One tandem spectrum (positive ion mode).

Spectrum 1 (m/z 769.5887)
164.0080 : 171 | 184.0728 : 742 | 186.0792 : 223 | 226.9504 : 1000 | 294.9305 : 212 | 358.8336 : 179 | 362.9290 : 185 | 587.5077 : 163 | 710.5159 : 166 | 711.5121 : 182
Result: Precursor loses C3H9N to 710.5159. No formula scored well. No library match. Eluted at 6.8 min.

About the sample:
Mass spectrometer: maXis
Preparation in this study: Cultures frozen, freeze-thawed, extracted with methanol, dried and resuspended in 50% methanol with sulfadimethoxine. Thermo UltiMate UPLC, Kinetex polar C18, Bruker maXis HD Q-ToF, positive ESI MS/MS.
Sample: run type: medium control; extract: methanol; strain: Fusobacterium nucleatum CTI_03; time: 72 h anaerobic incubation; method: polar C18 reverse phase, positive ESI, maXis Q-ToF; medium: fecal culture medium with bile salts
Study: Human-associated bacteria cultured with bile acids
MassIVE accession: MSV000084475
